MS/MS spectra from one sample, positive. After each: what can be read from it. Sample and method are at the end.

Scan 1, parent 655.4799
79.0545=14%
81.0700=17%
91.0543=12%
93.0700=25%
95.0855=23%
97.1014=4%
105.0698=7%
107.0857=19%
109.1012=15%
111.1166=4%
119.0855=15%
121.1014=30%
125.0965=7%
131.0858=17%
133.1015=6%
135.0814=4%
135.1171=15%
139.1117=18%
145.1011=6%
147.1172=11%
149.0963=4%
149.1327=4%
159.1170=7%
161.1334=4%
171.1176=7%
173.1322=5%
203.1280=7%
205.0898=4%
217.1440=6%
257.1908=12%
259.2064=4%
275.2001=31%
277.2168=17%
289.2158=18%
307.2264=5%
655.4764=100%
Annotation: Ranked ion formulas (unconfirmed): C37H67O9+ (score 0.50, explains 100%). The first would be C37H66O9 as [M+H]+. Assuming C37H67O9+: main product ions: 307.2264 C19H31O3+, 289.2158 C19H29O2+, 277.2168 C18H29O2+, 275.2001 C18H27O2+, 259.2064 C18H27O+, 257.1908 C18H25O+, 217.1440 C11H21O4+, 203.1280 C10H19O4+, 173.1322 C13H17+, 171.1176 C13H15+, 161.1334 C12H17+, 159.1170 C12H15+, 149.1327 C11H17+, 149.0963 C10H13O+, 147.1172 C11H15+, 145.1011 C11H13+, 139.1117 C9H15O+, 135.1171 C10H15+, 135.0814 C9H11O+, 133.1015 C10H13+, 131.0858 C10H11+, 125.0965 C8H13O+, 119.0855 C9H11+, 111.1166 C8H15+, 109.1012 C8H13+, 107.0857 C8H11+, 105.0698 C8H9+, 97.1014 C7H13+, 95.0855 C7H11+, 93.0700 C7H9+, 91.0543 C7H7+, 81.0700 C6H9+, 79.0545 C6H7+. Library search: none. Observed at 5.1 min.

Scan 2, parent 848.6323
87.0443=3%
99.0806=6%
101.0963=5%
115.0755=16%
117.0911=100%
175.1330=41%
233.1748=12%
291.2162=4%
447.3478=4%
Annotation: [M+NH4]+ of C42H86O15, probably CC(O)COC(C)COC(C)COC(C)COC(C)COC(C)COC(C)COC(C)COC(C)COC(C)COC(C)COC(C)COC(C)COC(C)CO. Class: Organooxygen compounds. Observed at 5.2 min.
Peak formulas, by exact mass: 447.3478 C28H47O4+ | 233.1748 C12H25O4+ | 175.1330 C9H19O3+ | 117.0911 C6H13O2+ | 115.0755 C6H11O2+ | 101.0963 C6H13O+ | 99.0806 C6H11O+
Chance of each structure for C42H86O15 [M+NH4]+: 0.78 CC(O)COC(C)COC(C)COC(C)COC(C)COC(C)COC(C)COC(C)COC(C)COC(C)COC(C)COC(C)COC(C)COC(C)CO | 0.22 other

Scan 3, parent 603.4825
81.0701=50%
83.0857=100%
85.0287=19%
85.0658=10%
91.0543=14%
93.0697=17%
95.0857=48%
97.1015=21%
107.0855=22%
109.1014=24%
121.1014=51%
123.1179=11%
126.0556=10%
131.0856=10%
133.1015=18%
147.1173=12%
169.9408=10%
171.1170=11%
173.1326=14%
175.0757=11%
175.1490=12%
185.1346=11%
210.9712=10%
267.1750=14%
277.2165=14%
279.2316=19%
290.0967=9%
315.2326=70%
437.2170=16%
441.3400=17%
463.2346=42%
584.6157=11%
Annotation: Likely formula C34H66O8 ([M+H]+, ion C34H67O8+). Class: Fatty Acyls. This scan alone may not settle the call. Observed at 5.2 min.
Peak formulas, by exact mass: 315.2326 C21H31O2+ | 279.2316 C18H31O2+ | 277.2165 C18H29O2+ | 267.1750 C19H23O+ | 175.1490 C13H19+ | 175.0757 C11H11O2+ | 173.1326 C13H17+ | 171.1170 C13H15+ | 147.1173 C11H15+ | 133.1015 C10H13+ | 131.0856 C10H11+ | 123.1179 C9H15+ | 109.1014 C8H13+ | 107.0855 C8H11+ | 97.1015 C7H13+ | 95.0857 C7H11+ | 93.0697 C7H9+ | 91.0543 C7H7+ | 85.0658 C5H9O+ | 85.0287 C4H5O2+ | 83.0857 C6H11+ | 81.0701 C6H9+

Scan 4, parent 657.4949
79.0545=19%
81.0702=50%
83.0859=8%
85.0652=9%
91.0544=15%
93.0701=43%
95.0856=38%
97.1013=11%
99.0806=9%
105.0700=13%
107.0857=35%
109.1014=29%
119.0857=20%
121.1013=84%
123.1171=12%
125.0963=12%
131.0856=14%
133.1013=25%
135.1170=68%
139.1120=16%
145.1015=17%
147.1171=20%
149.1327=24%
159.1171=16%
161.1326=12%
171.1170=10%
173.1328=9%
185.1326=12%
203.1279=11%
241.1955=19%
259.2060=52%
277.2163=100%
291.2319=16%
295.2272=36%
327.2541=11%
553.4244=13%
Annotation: By mass alone: 173.1328 C13H17+, 171.1170 C13H15+, 161.1326 C12H17+, 159.1171 C12H15+, 149.1327 C11H17+, 147.1171 C11H15+, 145.1015 C11H13+, 135.1170 C10H15+, 133.1013 C10H13+, 131.0856 C10H11+, 123.1171 C9H15+, 119.0857 C9H11+, 109.1014 C8H13+, 107.0857 C8H11+, 105.0700 C8H9+, 97.1013 C7H13+, 95.0856 C7H11+, 93.0701 C7H9+, 91.0544 C7H7+, 85.0652 C5H9O+, 83.0859 C6H11+, 81.0702 C6H9+, 79.0545 C6H7+. Often a marker: 91.0544 (benzyl or tropylium); isomers are possible. Ranked ion formulas (unconfirmed): C37H69O9+ (score 0.48, explains 100%). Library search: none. Observed at 5.2 min.

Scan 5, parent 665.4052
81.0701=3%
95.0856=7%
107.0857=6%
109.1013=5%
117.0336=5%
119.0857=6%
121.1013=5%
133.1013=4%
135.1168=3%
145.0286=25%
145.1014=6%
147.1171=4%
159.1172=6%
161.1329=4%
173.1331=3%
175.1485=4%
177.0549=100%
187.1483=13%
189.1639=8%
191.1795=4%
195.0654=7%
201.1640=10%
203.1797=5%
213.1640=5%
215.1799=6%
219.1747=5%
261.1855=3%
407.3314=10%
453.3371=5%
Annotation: Likely formula C40H56O8 ([M+H]+, ion C40H57O8+). Class: Prenol lipids. Observed at 5.2 min.
Peak formulas, by exact mass: 453.3371 C30H45O3+ | 407.3314 C29H43O+ | 219.1747 C15H23O+ | 215.1799 C16H23+ | 213.1640 C16H21+ | 203.1797 C15H23+ | 201.1640 C15H21+ | 195.0654 C10H11O4+ | 189.1639 C14H21+ | 187.1483 C14H19+ | 177.0549 C10H9O3+ | 175.1485 C13H19+ | 161.1329 C12H17+ | 159.1172 C12H15+ | 145.1014 C11H13+ | 145.0286 C9H5O2+ | 133.1013 C10H13+ | 119.0857 C9H11+ | 117.0336 C8H5O+ | 109.1013 C8H13+ | 107.0857 C8H11+ | 95.0856 C7H11+
Chance of each structure for C40H56O8 [M+H]+: 0.14 3-O-trans-Feruloyleuscaphic acid, COc1cc(C=CC(=O)OC2C(O)CC3(C)C(CCC4(C)C3CC=C3C5C(C(=O)O)(CCC(C)C5(C)O)CCC34C)C2(C)C)ccc1O | 0.03 COc1cc(C=CC(=O)OCC2(C)C(O)C(O)CC3(C)C2CCC2(C)C3CC=C3C4CC(C)(C)CCC4(C(=O)O)CCC32C)ccc1O (in silico) | 0.83 other

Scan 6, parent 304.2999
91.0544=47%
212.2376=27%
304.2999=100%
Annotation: Benzododecinium, CCCCCCCCCCCC[N+](C)(C)Cc1ccccc1 or a close isomer (C21H38N, [M]+). Class: Benzene and substituted derivatives. Observed at 5.2 min.
Peak formulas, by exact mass: 304.2999 precursor | 212.2376 C14H30N+ | 91.0544 C7H7+
Chance of each structure for C21H38N [M]+: 0.97 Benzododecinium, CCCCCCCCCCCC[N+](C)(C)Cc1ccccc1 | 0.03 other

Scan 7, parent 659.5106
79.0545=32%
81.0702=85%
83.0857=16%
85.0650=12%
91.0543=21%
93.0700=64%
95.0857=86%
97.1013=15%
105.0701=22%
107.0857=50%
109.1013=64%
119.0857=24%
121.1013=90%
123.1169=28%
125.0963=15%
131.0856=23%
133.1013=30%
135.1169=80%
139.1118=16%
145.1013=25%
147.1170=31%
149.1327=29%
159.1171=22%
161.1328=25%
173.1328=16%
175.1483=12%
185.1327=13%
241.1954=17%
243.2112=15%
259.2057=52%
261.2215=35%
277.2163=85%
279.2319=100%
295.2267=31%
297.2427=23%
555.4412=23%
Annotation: By mass alone: 173.1328 C13H17+, 161.1328 C12H17+, 159.1171 C12H15+, 149.1327 C11H17+, 147.1170 C11H15+, 145.1013 C11H13+, 135.1169 C10H15+, 133.1013 C10H13+, 131.0856 C10H11+, 123.1169 C9H15+, 119.0857 C9H11+, 109.1013 C8H13+, 107.0857 C8H11+, 105.0701 C8H9+, 97.1013 C7H13+, 95.0857 C7H11+, 93.0700 C7H9+, 91.0543 C7H7+, 83.0857 C6H11+, 81.0702 C6H9+, 79.0545 C6H7+. Often a marker: 91.0543 (benzyl or tropylium); isomers are possible. Ranked ion formulas (unconfirmed): C37H71O9+ (score 0.50, explains 100%). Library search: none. Observed at 5.2 min.

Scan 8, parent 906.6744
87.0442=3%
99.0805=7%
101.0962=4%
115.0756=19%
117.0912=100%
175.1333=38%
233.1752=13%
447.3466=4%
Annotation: [M+NH4]+ of C45H92O16, probably CC(O)COC(C)COC(C)COC(C)COC(C)COC(C)COC(C)COC(C)COC(C)COC(C)COC(C)COC(C)COC(C)COC(C)COC(C)CO. Class: Organooxygen compounds. Observed at 5.3 min.
Peak formulas, by exact mass: 233.1752 C12H25O4+ | 175.1333 C9H19O3+ | 117.0912 C6H13O2+ | 115.0756 C6H11O2+ | 101.0962 C6H13O+ | 99.0805 C6H11O+
Chance of each structure for C45H92O16 [M+NH4]+: 0.77 CC(O)COC(C)COC(C)COC(C)COC(C)COC(C)COC(C)COC(C)COC(C)COC(C)COC(C)COC(C)COC(C)COC(C)COC(C)CO | 0.23 other

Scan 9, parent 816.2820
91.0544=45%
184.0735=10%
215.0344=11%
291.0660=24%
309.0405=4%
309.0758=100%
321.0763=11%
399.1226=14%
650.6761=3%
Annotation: Tentative composition C50H42NO10+. Observed at 5.3 min.
Peak formulas, by exact mass: 399.1226 C25H19O5+ | 321.0763 C19H13O5+ | 309.0758 C18H13O5+ | 309.0405 C17H9O6+ | 291.0660 C18H11O4+ | 215.0344 C12H7O4+ | 184.0735 C9H12O4+• | 91.0544 C7H7+
Chance of each structure for C50H38O10 [M+NH4]+: 0.45 O=C(Cc1ccccc1)Oc1c(OC(=O)Cc2ccccc2)c(-c2ccc(O)cc2)c(OC(=O)Cc2ccccc2)c(OC(=O)Cc2ccccc2)c1-c1ccc(O)cc1 | 0.55 other

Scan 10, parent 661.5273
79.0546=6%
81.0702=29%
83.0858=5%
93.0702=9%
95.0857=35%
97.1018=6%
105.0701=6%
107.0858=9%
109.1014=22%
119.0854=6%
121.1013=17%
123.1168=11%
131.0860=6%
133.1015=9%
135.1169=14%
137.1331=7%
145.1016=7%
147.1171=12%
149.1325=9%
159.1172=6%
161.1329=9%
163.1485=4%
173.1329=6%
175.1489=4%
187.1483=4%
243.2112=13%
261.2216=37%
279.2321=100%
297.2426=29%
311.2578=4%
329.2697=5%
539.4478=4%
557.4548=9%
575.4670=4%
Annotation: By mass alone: 173.1329 C13H17+, 161.1329 C12H17+, 159.1172 C12H15+, 149.1325 C11H17+, 147.1171 C11H15+, 145.1016 C11H13+, 137.1331 C10H17+, 135.1169 C10H15+, 133.1015 C10H13+, 131.0860 C10H11+, 123.1168 C9H15+, 119.0854 C9H11+, 109.1014 C8H13+, 107.0858 C8H11+, 105.0701 C8H9+, 97.1018 C7H13+, 95.0857 C7H11+, 93.0702 C7H9+, 83.0858 C6H11+, 81.0702 C6H9+, 79.0546 C6H7+. Ranked ion formulas (unconfirmed): C37H73O9+ (score 0.50, explains 100%); C36H74N2O6P+ (score 0.08, explains 100%). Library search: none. Observed at 5.3 min.

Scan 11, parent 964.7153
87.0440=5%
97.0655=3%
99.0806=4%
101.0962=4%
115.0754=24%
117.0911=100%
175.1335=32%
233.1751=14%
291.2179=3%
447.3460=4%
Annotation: [M+NH4]+ of C48H98O17, probably CC(O)COC(C)COC(C)COC(C)COC(C)COC(C)COC(C)COC(C)COC(C)COC(C)COC(C)COC(C)COC(C)COC(C)COC(C)COC(C)CO. Class: Organooxygen compounds. Observed at 5.4 min.
Peak formulas, by exact mass: 233.1751 C12H25O4+ | 175.1335 C9H19O3+ | 117.0911 C6H13O2+ | 115.0754 C6H11O2+ | 99.0806 C6H11O+ | 87.0440 C4H7O2+
Chance of each structure for C48H98O17 [M+NH4]+: 0.75 CC(O)COC(C)COC(C)COC(C)COC(C)COC(C)COC(C)COC(C)COC(C)COC(C)COC(C)COC(C)COC(C)COC(C)COC(C)COC(C)CO | 0.25 other

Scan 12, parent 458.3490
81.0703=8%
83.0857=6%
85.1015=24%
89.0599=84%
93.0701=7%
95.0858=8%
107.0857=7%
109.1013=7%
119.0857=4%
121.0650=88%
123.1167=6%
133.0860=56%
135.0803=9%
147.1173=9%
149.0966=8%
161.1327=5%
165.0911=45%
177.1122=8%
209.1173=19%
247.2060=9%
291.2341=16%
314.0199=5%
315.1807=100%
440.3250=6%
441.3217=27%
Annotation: Tentatively CCCCCCCCCc1ccc(OCCOCCOCCOCCOCCO)cc1 or a related isomer (C25H44O6, [M+NH4]+). Class: Benzene and substituted derivatives. Observed at 5.4 min.
Peak formulas, by exact mass: 441.3217 C25H45O6+ | 315.1807 C16H27O6+ | 247.2060 C17H27O+ | 209.1173 C12H17O3+ | 165.0911 C10H13O2+ | 161.1327 C12H17+ | 149.0966 C10H13O+ | 147.1173 C11H15+ | 135.0803 C9H11O+ | 123.1167 C9H15+ | 121.0650 C8H9O+ | 119.0857 C9H11+ | 109.1013 C8H13+ | 107.0857 C8H11+ | 95.0858 C7H11+ | 93.0701 C7H9+ | 85.1015 C6H13+ | 83.0857 C6H11+ | 81.0703 C6H9+
Chance of each structure for C25H44O6 [M+NH4]+: 0.28 CCCCCCC(C)(C)c1ccc(OCCOCCOCCOCCOCCO)cc1 | 0.14 CCCCCCCCCc1ccc(OCCOCCOCCOCCOCCO)cc1 | 0.58 other

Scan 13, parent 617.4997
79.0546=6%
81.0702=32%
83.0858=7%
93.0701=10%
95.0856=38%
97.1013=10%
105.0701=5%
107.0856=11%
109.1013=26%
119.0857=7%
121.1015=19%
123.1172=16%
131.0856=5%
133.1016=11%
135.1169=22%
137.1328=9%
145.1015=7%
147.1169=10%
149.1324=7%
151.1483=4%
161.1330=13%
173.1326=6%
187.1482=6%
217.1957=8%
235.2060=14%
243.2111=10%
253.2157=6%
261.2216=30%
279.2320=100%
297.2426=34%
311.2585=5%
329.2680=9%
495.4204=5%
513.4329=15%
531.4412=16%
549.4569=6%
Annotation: Tentative composition C30H69N2O10+. Another ion of the same compound would help confirm this. Observed at 5.4 min.
Peak formulas, by exact mass: 329.2680 C19H37O4+ | 311.2585 C19H35O3+ | 297.2426 C18H33O3+ | 279.2320 C18H31O2+ | 261.2216 C18H29O+ | 253.2157 C16H29O2+ | 243.2111 C18H27+ | 235.2060 C16H27O+ | 217.1957 C16H25+ | 187.1482 C14H19+ | 173.1326 C13H17+ | 161.1330 C12H17+ | 151.1483 C11H19+ | 149.1324 C11H17+ | 147.1169 C11H15+ | 145.1015 C11H13+ | 137.1328 C10H17+ | 135.1169 C10H15+ | 133.1016 C10H13+ | 131.0856 C10H11+ | 123.1172 C9H15+ | 119.0857 C9H11+ | 109.1013 C8H13+ | 107.0856 C8H11+ | 105.0701 C8H9+ | 97.1013 C7H13+ | 95.0856 C7H11+ | 93.0701 C7H9+ | 83.0858 C6H11+ | 81.0702 C6H9+ | 79.0546 C6H7+

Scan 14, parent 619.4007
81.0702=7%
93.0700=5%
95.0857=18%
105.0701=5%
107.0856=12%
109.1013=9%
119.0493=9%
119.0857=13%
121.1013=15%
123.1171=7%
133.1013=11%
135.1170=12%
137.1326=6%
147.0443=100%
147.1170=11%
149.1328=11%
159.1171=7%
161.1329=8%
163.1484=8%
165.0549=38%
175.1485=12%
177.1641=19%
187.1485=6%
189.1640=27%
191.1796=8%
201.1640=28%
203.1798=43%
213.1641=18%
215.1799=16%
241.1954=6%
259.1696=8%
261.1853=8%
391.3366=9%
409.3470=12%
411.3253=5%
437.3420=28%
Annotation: Tentatively 3-O-cis-Coumaroylmaslinic acid, CC1(C)CCC2(C(=O)O)CCC3(C)C(=CCC4C5(C)CC(O)C(OC(=O)C=Cc6ccc(O)cc6)C(C)(C)C5CCC43C)C2C1 or a related isomer (C39H54O6, [M+H]+). Class: Prenol lipids. Observed at 5.4 min.
Peak formulas, by exact mass: 437.3420 C30H45O2+ | 411.3253 C28H43O2+ | 409.3470 C29H45O+ | 391.3366 C29H43+ | 261.1853 C17H25O2+ | 259.1696 C17H23O2+ | 241.1954 C18H25+ | 215.1799 C16H23+ | 213.1641 C16H21+ | 203.1798 C15H23+ | 201.1640 C15H21+ | 191.1796 C14H23+ | 189.1640 C14H21+ | 187.1485 C14H19+ | 177.1641 C13H21+ | 175.1485 C13H19+ | 165.0549 C9H9O3+ | 163.1484 C12H19+ | 161.1329 C12H17+ | 159.1171 C12H15+ | 149.1328 C11H17+ | 147.1170 C11H15+ | 147.0443 C9H7O2+ | 137.1326 C10H17+ | 135.1170 C10H15+ | 133.1013 C10H13+ | 123.1171 C9H15+ | 119.0857 C9H11+ | 119.0493 C8H7O+ | 109.1013 C8H13+ | 107.0856 C8H11+ | 105.0701 C8H9+ | 95.0857 C7H11+ | 93.0700 C7H9+ | 81.0702 C6H9+
Chance of each structure for C39H54O6 [M+H]+: 0.17 3-O-cis-Coumaroylmaslinic acid, CC1(C)CCC2(C(=O)O)CCC3(C)C(=CCC4C5(C)CC(O)C(OC(=O)C=Cc6ccc(O)cc6)C(C)(C)C5CCC43C)C2C1 | 0.09 CC1CCC2(C(=O)O)CCC3(C)C(=CCC4C5(C)CC(O)C(OC(=O)C=Cc6ccc(O)cc6)C(C)(C)C5CCC43C)C2C1C | 0.74 other

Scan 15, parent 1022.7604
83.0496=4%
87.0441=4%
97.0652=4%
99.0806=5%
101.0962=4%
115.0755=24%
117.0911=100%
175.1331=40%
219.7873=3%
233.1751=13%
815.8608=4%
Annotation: Tentatively CC(O)COC(C)COC(C)COC(C)COC(C)COC(C)COC(C)COC(C)COC(C)COC(C)COC(C)COC(C)COC(C)COC(C)COC(C)COC(C)COC(C)CO (C51H104O18, [M+NH4]+). Observed at 5.5 min.
Peak formulas, by exact mass: 233.1751 C12H25O4+ | 175.1331 C9H19O3+ | 117.0911 C6H13O2+ | 115.0755 C6H11O2+ | 99.0806 C6H11O+ | 83.0496 C5H7O+
Chance of each structure for C51H104O18 [M+NH4]+: 0.60 CC(O)COC(C)COC(C)COC(C)COC(C)COC(C)COC(C)COC(C)COC(C)COC(C)COC(C)COC(C)COC(C)COC(C)COC(C)COC(C)COC(C)CO | 0.40 other

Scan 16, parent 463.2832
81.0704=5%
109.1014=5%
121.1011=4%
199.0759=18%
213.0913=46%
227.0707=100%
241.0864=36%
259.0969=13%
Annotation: By mass alone: 109.1014 C8H13+. Ranked ion formulas (unconfirmed): C30H39O4+ (score 0.15, explains 93%). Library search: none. Observed at 5.5 min.

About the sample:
Organism: Cucumis melo
Instrument: Q Exactive
Sample metadata: treatment: Pseudomonas 1606; material: root
Study: bacterized plants
Tags: Bacterized plants
